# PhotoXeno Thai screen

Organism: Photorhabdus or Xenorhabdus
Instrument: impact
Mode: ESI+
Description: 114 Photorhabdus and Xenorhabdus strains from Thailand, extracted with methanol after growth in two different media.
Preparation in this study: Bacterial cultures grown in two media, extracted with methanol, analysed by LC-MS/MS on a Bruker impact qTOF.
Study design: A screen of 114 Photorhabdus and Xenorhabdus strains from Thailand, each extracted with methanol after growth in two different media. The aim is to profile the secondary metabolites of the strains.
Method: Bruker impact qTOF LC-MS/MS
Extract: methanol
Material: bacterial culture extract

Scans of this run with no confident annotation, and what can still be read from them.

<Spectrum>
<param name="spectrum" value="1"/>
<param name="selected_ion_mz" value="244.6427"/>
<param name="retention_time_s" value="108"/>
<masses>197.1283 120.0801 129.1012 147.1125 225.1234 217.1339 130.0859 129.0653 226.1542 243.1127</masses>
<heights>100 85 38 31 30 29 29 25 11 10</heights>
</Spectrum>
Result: Formula: undetermined. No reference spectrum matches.

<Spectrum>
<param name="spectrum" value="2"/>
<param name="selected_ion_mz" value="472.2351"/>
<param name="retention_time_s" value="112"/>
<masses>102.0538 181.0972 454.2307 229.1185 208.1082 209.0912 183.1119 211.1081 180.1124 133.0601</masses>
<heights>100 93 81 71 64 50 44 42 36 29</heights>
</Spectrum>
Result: Best ion formula, uncertain: C20H34N5O8+.
Peaks: 454.2307: C20H32N5O7+ (loss of H2O) | 209.0912: C10H13N2O3+ | 183.1119: C9H15N2O2+ | 181.0972: C9H13N2O2+ | 180.1124: C9H14N3O+ | 133.0601: C4H9N2O3+ | 102.0538: C4H8NO2+
Ranked candidates for C20H33N5O8 [M+H]+: CC(C)C(NC(=O)C(CCC(=O)O)NC(=O)C1CCCN1C(=O)C(N)CCC(N)=O)C(=O)O (in silico) 0.13 | CC(C)C(NC(=O)C(CCC(=O)O)NC(=O)C(CCC(N)=O)NC(=O)C1CCCN1)C(=O)O (in silico) 0.03 | other 0.84

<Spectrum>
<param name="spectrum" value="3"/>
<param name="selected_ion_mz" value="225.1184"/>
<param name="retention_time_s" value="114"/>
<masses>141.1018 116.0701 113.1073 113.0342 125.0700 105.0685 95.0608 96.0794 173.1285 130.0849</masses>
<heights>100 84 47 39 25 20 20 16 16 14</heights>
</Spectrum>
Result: Fragments with one fitting formula: 116.0701 C5H10NO2+, 113.1073 C6H13N2+, 95.0608 C5H7N2+. Formula: undetermined. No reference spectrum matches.

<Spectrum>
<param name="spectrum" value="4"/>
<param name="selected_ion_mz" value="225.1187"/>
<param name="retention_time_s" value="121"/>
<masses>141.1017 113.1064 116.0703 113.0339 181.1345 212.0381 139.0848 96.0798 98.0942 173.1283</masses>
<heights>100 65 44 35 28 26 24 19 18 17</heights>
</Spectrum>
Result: Fragments with one fitting formula: 116.0703 C5H10NO2+, 113.1064 C6H13N2+, 98.0942 C6H12N+. Formula: undetermined. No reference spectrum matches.

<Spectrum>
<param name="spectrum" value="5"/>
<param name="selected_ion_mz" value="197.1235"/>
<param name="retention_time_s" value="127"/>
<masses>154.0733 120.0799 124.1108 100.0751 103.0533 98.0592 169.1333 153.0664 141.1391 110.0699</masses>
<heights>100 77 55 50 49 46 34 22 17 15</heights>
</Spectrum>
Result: Formula: undetermined. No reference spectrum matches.

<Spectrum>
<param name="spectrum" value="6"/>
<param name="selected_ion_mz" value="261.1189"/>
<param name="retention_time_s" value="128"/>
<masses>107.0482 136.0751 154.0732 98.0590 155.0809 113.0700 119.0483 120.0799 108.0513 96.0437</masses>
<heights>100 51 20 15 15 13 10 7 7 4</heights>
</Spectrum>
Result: Likely cyclo(tyrosyl-prolyl), O=C1NC(Cc2ccc(O)cc2)C(=O)N2CCCC12 or a close isomer (C14H16N2O3, [M+H]+).
Peaks: 155.0809: C7H11N2O2+ (loss of C7H6O) | 136.0751: C8H10NO+ (loss of C6H7NO2) | 119.0483: C8H7O+ (loss of C6H10N2O2) | 113.0700: C5H9N2O+ (loss of C9H8O2) | 107.0482: C7H7O+ (loss of C7H10N2O2) | 98.0590: C5H8NO+ (loss of C9H9NO2) | 96.0437: C5H6NO+ (loss of C9H11NO2)
Ranked candidates for C14H16N2O3 [M+H]+: cyclo(tyrosyl-prolyl), O=C1NC(Cc2ccc(O)cc2)C(=O)N2CCCC12 0.87 | O=C1NC2CCCN(C2=O)C1Cc1ccc(O)cc1 0.04 | other 0.09

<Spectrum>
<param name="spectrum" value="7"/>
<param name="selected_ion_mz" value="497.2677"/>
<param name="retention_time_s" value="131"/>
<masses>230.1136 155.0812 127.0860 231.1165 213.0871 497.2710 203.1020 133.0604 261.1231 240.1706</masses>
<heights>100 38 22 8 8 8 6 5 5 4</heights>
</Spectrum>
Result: Tentatively CCC(C)C(NC(=O)C1CCCN1C(=O)CN)C(=O)N1CCCC1C(=O)NC(CC(N)=O)C(=O)O or a related isomer (C22H36N6O7, [M+H]+). Likely class: Polypeptides.
Peaks: 497.2710: precursor | 155.0812: C7H11N2O2+ | 133.0604: C4H9N2O3+ | 127.0860: C6H11N2O+
Ranked candidates for C22H36N6O7 [M+H]+: CCC(C)C(NC(=O)C1CCCN1C(=O)CN)C(=O)N1CCCC1C(=O)NC(CC(N)=O)C(=O)O 0.30 | CC(C)CC(NC(=O)C1CCCN1C(=O)CN)C(=O)N1CCCC1C(=O)NC(CC(N)=O)C(=O)O (in silico) 0.10 | other 0.60

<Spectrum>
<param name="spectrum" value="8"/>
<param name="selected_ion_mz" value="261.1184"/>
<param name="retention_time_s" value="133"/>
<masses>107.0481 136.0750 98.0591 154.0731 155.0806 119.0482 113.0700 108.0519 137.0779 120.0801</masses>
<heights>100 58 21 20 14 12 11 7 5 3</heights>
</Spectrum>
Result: Likely cyclo(tyrosyl-prolyl), O=C1NC(Cc2ccc(O)cc2)C(=O)N2CCCC12 or a close isomer (C14H16N2O3, [M+H]+). Likely class: Carboxylic acids and derivatives.
Peaks: 155.0806: C7H11N2O2+ (loss of C7H6O) | 136.0750: C8H10NO+ (loss of C6H7NO2) | 119.0482: C8H7O+ (loss of C6H10N2O2) | 113.0700: C5H9N2O+ (loss of C9H8O2) | 107.0481: C7H7O+ (loss of C7H10N2O2) | 98.0591: C5H8NO+ (loss of C9H9NO2)
Ranked candidates for C14H16N2O3 [M+H]+: cyclo(tyrosyl-prolyl), O=C1NC(Cc2ccc(O)cc2)C(=O)N2CCCC12 0.87 | O=C1NC2CCCN(C2=O)C1Cc1ccc(O)cc1 0.04 | other 0.09

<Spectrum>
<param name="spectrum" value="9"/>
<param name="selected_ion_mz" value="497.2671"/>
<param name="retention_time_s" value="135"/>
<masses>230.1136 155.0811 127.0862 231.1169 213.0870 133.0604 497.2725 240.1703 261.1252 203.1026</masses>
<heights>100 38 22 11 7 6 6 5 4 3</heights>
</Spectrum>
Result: Tentatively CCC(C)C(NC(=O)C1CCCN1C(=O)CN)C(=O)N1CCCC1C(=O)NC(CC(N)=O)C(=O)O or a related isomer (C22H36N6O7, [M+H]+). Likely class: Polypeptides.
Peaks: 497.2725: precursor | 240.1703: C12H22N3O2+ | 155.0811: C7H11N2O2+ | 133.0604: C4H9N2O3+ | 127.0862: C6H11N2O+
Ranked candidates for C22H36N6O7 [M+H]+: CCC(C)C(NC(=O)C1CCCN1C(=O)CN)C(=O)N1CCCC1C(=O)NC(CC(N)=O)C(=O)O 0.30 | CC(C)CC(NC(=O)C1CCCN1C(=O)CN)C(=O)N1CCCC1C(=O)NC(CC(N)=O)C(=O)O (in silico) 0.10 | other 0.60

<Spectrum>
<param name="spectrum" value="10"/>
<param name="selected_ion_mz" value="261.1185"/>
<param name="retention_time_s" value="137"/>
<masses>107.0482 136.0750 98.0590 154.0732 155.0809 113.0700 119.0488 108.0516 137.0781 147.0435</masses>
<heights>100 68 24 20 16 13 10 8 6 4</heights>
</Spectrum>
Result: Likely cyclo(tyrosyl-prolyl), O=C1NC(Cc2ccc(O)cc2)C(=O)N2CCCC12 or a close isomer (C14H16N2O3, [M+H]+). Likely class: Carboxylic acids and derivatives.
Peaks: 155.0809: C7H11N2O2+ (loss of C7H6O) | 147.0435: C9H7O2+ (loss of C5H10N2O) | 136.0750: C8H10NO+ (loss of C6H7NO2) | 119.0488: C8H7O+ (loss of C6H10N2O2) | 113.0700: C5H9N2O+ (loss of C9H8O2) | 107.0482: C7H7O+ (loss of C7H10N2O2) | 98.0590: C5H8NO+ (loss of C9H9NO2)
Ranked candidates for C14H16N2O3 [M+H]+: cyclo(tyrosyl-prolyl), O=C1NC(Cc2ccc(O)cc2)C(=O)N2CCCC12 0.87 | O=C1NC2CCCN(C2=O)C1Cc1ccc(O)cc1 0.04 | other 0.09

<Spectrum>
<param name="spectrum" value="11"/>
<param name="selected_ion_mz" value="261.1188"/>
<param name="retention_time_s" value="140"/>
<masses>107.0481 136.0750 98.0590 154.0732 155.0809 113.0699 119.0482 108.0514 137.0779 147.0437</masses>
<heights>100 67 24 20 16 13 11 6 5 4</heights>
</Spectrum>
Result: Likely cyclo(tyrosyl-prolyl), O=C1NC(Cc2ccc(O)cc2)C(=O)N2CCCC12 or a close isomer (C14H16N2O3, [M+H]+).
Peaks: 155.0809: C7H11N2O2+ (loss of C7H6O) | 147.0437: C9H7O2+ (loss of C5H10N2O) | 136.0750: C8H10NO+ (loss of C6H7NO2) | 119.0482: C8H7O+ (loss of C6H10N2O2) | 113.0699: C5H9N2O+ (loss of C9H8O2) | 107.0481: C7H7O+ (loss of C7H10N2O2) | 98.0590: C5H8NO+ (loss of C9H9NO2)
Ranked candidates for C14H16N2O3 [M+H]+: cyclo(tyrosyl-prolyl), O=C1NC(Cc2ccc(O)cc2)C(=O)N2CCCC12 0.87 | O=C1NC2CCCN(C2=O)C1Cc1ccc(O)cc1 0.04 | other 0.09

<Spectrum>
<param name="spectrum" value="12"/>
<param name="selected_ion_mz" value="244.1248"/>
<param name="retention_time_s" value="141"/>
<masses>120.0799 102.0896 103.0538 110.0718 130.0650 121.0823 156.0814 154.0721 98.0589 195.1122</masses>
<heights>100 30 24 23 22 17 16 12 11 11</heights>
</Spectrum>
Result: Formula: undetermined. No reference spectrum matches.

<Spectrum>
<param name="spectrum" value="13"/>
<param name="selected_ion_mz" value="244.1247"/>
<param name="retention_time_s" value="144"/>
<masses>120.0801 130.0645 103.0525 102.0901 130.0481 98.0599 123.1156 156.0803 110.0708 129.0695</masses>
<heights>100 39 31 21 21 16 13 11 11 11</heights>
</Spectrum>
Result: Formula: undetermined. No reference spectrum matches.

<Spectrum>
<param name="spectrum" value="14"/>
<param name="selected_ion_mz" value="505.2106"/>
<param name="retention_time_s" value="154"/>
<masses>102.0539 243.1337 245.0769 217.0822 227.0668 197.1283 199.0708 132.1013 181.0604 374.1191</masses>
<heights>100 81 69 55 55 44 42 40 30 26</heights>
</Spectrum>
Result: Best ion formula, uncertain: C20H33N4O11+.
Peaks: 199.0708: C8H11N2O4+ | 197.1283: C10H17N2O2+ | 181.0604: C8H9N2O3+ | 132.1013: C6H14NO2+ | 102.0539: C4H8NO2+

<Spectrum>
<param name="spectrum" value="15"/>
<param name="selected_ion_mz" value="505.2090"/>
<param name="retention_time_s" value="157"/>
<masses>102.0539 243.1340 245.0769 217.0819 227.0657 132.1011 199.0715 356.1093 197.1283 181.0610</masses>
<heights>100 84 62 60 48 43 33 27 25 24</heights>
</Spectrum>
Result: Best ion formula, uncertain: C20H33N4O11+.
Peaks: 227.0657: C9H11N2O5+ | 217.0819: C8H13N2O5+ | 199.0715: C8H11N2O4+ | 197.1283: C10H17N2O2+ | 181.0610: C8H9N2O3+ | 132.1011: C6H14NO2+ | 102.0539: C4H8NO2+

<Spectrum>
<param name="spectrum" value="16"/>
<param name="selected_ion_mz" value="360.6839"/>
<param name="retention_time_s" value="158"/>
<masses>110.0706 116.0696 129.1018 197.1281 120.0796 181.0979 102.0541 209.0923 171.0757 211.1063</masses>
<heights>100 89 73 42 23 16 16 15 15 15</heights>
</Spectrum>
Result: Fragments with one fitting formula: 116.0696 C5H10NO2+, 102.0541 C4H8NO2+. Formula: undetermined. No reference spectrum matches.

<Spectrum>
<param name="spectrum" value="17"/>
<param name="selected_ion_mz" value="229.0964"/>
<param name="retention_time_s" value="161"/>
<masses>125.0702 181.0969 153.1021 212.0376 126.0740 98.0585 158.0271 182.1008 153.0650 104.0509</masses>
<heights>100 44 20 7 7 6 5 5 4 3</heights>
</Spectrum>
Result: Tentatively cyclo(methionylpropyl), CSCCC1NC(=O)C2CCCN2C1=O or a related isomer (C10H16N2O2S, [M+H]+).
Peaks: 181.0969: C9H13N2O2+ (loss of CH4S) | 158.0271: C6H8NO2S+ (loss of C4H9N) | 153.1021: C8H13N2O+ (loss of C2H4OS) | 125.0702: C6H9N2O+ (loss of C4H8OS) | 98.0585: C5H8NO+ (loss of C5H9NOS)
Ranked candidates for C10H16N2O2S [M+H]+: cyclo(methionylpropyl), CSCCC1NC(=O)C2CCCN2C1=O 0.55 | other 0.45

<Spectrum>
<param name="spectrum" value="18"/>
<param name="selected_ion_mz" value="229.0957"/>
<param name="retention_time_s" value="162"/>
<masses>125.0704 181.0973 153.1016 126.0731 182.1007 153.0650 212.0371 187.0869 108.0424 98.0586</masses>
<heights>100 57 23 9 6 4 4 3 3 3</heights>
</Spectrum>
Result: Ion formula C10H17N2O2S+; adduct and structure open.
Peaks: 181.0973: C9H13N2O2+ (loss of CH4S) | 153.1016: C8H13N2O+ (loss of C2H4OS) | 125.0704: C6H9N2O+ (loss of C4H8OS)

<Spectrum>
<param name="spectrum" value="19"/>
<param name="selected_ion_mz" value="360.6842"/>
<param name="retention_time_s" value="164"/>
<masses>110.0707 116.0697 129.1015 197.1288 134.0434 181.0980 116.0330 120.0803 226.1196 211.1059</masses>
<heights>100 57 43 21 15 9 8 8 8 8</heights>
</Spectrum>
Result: Fragments with one fitting formula: 116.0697 C5H10NO2+, 116.0330 C4H6NO3+. Formula: undetermined. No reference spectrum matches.

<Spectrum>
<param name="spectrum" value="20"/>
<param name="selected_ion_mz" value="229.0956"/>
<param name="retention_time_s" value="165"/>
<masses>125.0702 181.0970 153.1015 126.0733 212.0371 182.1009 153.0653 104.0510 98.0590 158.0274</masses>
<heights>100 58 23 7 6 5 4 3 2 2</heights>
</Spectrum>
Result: Candidate ion formulas, none certain: C13H13N2O2+ (score 0.83, explains 64%). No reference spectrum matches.

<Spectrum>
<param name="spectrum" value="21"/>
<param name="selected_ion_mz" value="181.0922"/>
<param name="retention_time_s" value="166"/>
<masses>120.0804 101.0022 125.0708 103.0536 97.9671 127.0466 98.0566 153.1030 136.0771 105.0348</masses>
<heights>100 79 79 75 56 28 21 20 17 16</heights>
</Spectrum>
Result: Formula: undetermined. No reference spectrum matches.

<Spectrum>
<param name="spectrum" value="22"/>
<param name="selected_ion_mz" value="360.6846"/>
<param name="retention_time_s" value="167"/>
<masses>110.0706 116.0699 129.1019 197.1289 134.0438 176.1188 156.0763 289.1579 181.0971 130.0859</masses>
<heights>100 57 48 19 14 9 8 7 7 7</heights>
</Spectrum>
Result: Fragments with one fitting formula: 116.0699 C5H10NO2+. Formula: undetermined. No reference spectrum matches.

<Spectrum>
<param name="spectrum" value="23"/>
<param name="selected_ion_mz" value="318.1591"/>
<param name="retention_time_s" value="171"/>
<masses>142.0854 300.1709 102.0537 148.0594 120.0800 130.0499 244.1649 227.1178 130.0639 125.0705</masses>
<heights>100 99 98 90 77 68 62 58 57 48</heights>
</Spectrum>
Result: Fragments with one fitting formula: 102.0537 C4H8NO2+. Formula: undetermined. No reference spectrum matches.

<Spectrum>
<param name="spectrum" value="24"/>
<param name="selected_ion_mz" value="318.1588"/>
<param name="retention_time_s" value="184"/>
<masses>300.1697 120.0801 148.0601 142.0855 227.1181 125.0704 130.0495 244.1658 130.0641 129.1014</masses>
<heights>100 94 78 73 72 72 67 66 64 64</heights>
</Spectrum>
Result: Formula: undetermined. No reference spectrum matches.

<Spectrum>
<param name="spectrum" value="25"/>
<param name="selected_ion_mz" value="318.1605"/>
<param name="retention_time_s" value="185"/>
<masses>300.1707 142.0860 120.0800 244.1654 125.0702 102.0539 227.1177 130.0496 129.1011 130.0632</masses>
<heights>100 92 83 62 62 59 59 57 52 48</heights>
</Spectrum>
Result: Best ion formula, uncertain: C13H24N3O6+.
Peaks: 244.1654: C11H22N3O3+ (loss of C2H2O3) | 142.0860: C7H12NO2+ (loss of C6H12N2O4) | 130.0632: C9H8N+ (loss of C4H16N2O6) | 130.0496: C5H8NO3+ (loss of C8H16N2O3) | 129.1011: C6H13N2O+ (loss of C7H11NO5) | 125.0702: C6H9N2O+ (loss of C7H15NO5) | 102.0539: C4H8NO2+

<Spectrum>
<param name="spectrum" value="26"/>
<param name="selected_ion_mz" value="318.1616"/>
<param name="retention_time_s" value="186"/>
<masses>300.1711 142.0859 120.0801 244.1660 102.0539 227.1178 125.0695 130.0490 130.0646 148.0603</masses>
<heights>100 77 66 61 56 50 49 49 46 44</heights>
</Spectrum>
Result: Best ion formula, uncertain: C13H24N3O6+.
Peaks: 244.1660: C11H22N3O3+ (loss of C2H2O3) | 148.0603: C5H10NO4+ (loss of C8H14N2O2) | 142.0859: C7H12NO2+ (loss of C6H12N2O4) | 130.0646: C9H8N+ (loss of C4H16N2O6) | 130.0490: C5H8NO3+ (loss of C8H16N2O3) | 125.0695: C6H9N2O+ (loss of C7H15NO5) | 102.0539: C4H8NO2+

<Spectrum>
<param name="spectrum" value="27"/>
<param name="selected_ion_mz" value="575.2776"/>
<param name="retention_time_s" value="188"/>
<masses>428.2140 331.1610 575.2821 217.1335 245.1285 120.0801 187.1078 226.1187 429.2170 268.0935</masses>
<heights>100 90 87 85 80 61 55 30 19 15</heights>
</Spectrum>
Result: Likely NC(=O)CCC(NC(=O)C1CCCN1C(=O)C1CCCN1C(=O)C(N)Cc1ccccc1)C(=O)NC(CO)C(=O)O or a close isomer (C27H38N6O8, [M+H]+). Likely class: Polypeptides.
Peaks: 575.2821: precursor | 217.1335: C13H17N2O+ | 187.1078: C8H15N2O3+
Ranked candidates for C27H38N6O8 [M+H]+: NC(=O)CCC(NC(=O)C1CCCN1C(=O)C1CCCN1C(=O)C(N)Cc1ccccc1)C(=O)NC(CO)C(=O)O 0.76 | other 0.24

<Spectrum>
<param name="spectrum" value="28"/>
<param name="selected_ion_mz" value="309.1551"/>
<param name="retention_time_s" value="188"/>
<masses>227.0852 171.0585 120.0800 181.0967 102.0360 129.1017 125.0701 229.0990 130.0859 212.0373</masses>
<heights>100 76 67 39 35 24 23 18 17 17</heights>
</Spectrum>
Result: Best ion formula, uncertain: C14H21N4O4+. Another ion of the same compound would help confirm this.

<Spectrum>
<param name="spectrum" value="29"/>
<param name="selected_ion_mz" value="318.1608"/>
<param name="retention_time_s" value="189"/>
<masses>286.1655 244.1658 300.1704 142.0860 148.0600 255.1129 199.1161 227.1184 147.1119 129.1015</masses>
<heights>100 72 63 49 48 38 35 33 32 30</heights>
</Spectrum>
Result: Formula: undetermined. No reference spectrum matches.

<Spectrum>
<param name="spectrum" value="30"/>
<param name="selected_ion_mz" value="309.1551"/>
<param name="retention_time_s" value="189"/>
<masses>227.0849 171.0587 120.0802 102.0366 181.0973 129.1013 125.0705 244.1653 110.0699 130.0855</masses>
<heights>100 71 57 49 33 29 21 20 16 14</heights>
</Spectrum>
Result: Best ion formula, uncertain: C14H21N4O4+. Another ion of the same compound would help confirm this. Much of the strong signal is not assigned to this ion.

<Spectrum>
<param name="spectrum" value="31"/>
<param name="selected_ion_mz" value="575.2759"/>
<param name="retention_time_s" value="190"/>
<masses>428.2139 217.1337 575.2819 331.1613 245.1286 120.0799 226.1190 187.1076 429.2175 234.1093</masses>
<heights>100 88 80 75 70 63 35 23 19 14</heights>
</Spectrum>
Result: Likely NC(=O)CCC(NC(=O)C1CCCN1C(=O)C1CCCN1C(=O)C(N)Cc1ccccc1)C(=O)NC(CO)C(=O)O or a close isomer (C27H38N6O8, [M+H]+). Likely class: Polypeptides.
Peaks: 575.2819: precursor | 217.1337: C13H17N2O+ | 187.1076: C8H15N2O3+
Ranked candidates for C27H38N6O8 [M+H]+: NC(=O)CCC(NC(=O)C1CCCN1C(=O)C1CCCN1C(=O)C(N)Cc1ccccc1)C(=O)NC(CO)C(=O)O 0.76 | other 0.24

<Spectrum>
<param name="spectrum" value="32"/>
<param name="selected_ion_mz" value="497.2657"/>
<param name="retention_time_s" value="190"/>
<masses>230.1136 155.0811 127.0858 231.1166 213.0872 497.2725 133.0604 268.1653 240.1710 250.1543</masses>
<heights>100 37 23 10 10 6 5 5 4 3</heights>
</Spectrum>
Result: Tentatively CCC(C)C(NC(=O)C1CCCN1C(=O)CN)C(=O)N1CCCC1C(=O)NC(CC(N)=O)C(=O)O or a related isomer (C22H36N6O7, [M+H]+). Likely class: Polypeptides.
Peaks: 497.2725: precursor | 155.0811: C7H11N2O2+ | 133.0604: C4H9N2O3+ | 127.0858: C6H11N2O+
Ranked candidates for C22H36N6O7 [M+H]+: CCC(C)C(NC(=O)C1CCCN1C(=O)CN)C(=O)N1CCCC1C(=O)NC(CC(N)=O)C(=O)O 0.30 | CC(C)CC(NC(=O)C1CCCN1C(=O)CN)C(=O)N1CCCC1C(=O)NC(CC(N)=O)C(=O)O (in silico) 0.10 | other 0.60

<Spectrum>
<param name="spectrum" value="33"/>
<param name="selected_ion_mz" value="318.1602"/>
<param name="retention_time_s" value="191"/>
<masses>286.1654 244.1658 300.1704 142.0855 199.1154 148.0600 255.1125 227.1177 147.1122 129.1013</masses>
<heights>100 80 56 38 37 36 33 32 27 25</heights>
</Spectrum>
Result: Formula: undetermined. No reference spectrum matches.

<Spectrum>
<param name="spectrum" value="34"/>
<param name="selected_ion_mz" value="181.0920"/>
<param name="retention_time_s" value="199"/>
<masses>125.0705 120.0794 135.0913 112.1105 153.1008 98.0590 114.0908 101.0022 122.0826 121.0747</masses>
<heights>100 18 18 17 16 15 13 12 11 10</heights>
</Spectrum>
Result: Fragments with one fitting formula: 112.1105 C7H14N+. Formula: undetermined. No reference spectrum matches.
